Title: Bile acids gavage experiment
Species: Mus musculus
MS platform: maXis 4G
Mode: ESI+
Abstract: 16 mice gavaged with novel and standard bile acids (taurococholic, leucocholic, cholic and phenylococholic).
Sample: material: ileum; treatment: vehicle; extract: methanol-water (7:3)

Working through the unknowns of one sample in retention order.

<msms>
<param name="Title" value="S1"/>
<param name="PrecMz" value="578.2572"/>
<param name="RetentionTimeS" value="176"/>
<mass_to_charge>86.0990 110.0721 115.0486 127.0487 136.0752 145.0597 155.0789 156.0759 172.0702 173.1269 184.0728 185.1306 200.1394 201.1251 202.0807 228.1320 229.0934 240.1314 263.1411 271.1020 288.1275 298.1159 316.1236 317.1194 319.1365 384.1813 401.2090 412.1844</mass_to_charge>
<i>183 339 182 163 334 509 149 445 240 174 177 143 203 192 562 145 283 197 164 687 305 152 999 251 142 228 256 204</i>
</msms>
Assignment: Fragments with one fitting formula: 156.0759 C6H10N3O2+.

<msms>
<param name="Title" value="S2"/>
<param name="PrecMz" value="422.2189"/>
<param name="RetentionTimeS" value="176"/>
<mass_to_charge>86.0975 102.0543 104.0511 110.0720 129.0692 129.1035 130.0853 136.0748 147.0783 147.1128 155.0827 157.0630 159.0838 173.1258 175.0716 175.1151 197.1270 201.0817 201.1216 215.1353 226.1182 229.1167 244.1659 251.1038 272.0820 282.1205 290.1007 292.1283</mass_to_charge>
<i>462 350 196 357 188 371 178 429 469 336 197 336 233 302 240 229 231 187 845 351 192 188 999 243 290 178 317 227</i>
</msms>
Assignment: Fragments with one fitting formula: 147.1128 C6H15N2O2+, 129.0692 C10H9+, 102.0543 C4H8NO2+.

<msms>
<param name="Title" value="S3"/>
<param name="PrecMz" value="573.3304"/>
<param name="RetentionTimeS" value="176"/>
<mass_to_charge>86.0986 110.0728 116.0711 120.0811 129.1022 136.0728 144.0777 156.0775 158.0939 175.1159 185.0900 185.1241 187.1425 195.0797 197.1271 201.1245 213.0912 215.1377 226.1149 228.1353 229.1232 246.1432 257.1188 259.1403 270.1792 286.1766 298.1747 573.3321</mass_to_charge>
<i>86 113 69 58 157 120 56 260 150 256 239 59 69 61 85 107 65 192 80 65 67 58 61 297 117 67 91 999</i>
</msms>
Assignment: Fragments with one fitting formula: 120.0811 C8H10N+, 116.0711 C5H10NO2+. Possible markers: 120.0811 (phenylalanine immonium).
